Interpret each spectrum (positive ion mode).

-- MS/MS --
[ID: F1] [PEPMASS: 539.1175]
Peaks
(151.0322,6%) = C7H7N2S+
(153.0487,4%) = C7H9N2S+
(179.0278,71%) = C8H7N2OS+
(180.0333,9%)
(181.0436,100%) = C8H9N2OS+
(182.0468,12%)
(245.0400,3%)
(257.0753,4%)
(285.0734,3%)
(303.0836,4%)
(313.0684,7%) = C13H17N2O3S2+
(331.0771,12%)
(332.0796,4%)
(341.0618,5%)
(358.0634,2%)
(359.0725,14%) = C14H19N2O5S2+
(360.0760,5%)
(371.0744,3%)
Interpretation: Ion formula probably C21H27N6O5S3+. (p = 0.68). Eluted at 260 s.

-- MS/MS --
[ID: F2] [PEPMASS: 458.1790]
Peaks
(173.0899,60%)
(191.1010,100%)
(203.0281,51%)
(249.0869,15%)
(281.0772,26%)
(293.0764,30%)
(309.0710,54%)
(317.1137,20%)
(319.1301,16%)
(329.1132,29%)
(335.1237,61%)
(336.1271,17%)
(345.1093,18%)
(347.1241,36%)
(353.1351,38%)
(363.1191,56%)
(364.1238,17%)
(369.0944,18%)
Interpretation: Ion formula C24H28NO8+; adduct and structure open. Much of the strong signal is not assigned to this ion. Eluted at 422 s.

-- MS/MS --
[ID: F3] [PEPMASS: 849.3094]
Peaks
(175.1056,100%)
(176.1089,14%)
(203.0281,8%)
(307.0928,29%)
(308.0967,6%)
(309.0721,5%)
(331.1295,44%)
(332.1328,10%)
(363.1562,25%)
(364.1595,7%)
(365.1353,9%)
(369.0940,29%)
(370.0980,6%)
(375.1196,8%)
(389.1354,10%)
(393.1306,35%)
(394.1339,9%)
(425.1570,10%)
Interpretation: Ion formula probably C48H49O14+. This ion alone may not settle the call. Much of the strong signal is not assigned to this ion. Eluted at 470 s.

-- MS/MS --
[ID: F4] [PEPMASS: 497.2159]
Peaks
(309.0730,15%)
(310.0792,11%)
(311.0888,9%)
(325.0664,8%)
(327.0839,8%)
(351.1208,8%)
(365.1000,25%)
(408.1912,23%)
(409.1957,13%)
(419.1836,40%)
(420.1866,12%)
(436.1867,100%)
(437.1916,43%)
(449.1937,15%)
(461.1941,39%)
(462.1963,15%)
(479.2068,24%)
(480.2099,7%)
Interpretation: Ion formula probably C28H33O8+. Eluted at 544 s.

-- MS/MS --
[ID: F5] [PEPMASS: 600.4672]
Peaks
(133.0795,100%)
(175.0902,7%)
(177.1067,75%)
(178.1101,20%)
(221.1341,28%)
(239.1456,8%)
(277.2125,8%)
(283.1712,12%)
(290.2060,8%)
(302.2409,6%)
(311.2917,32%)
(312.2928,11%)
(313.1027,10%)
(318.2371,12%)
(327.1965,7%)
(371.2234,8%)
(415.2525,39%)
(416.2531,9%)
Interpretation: Ion formula probably C30H66NO10+. Much of the strong signal is not assigned to this ion. Eluted at 608 s.

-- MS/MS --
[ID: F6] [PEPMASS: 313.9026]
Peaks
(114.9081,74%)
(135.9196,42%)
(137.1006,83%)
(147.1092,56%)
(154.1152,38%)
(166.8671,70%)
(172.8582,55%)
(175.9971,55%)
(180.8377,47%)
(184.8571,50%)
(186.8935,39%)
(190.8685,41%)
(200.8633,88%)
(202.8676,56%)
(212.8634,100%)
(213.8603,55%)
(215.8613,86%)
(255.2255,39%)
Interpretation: Reads as inorganic or metal-containing ion. (p = 0.65). Eluted at 859 s.

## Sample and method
Organism or sample type: Aspergillus terreus
Mass spectrometer: impact II
Study design: Aspergillus terreus NIH2624 was cultured in different media (AF6, YPD, EG:JM) to profile its metabolites. The design compares metabolite profiles across growth media.
Method: impact II
Medium: AF6
Strain: NIH2624
Extract: ethyl acetate
Study: Aspergillus terreus NIH2624 in different media
MassIVE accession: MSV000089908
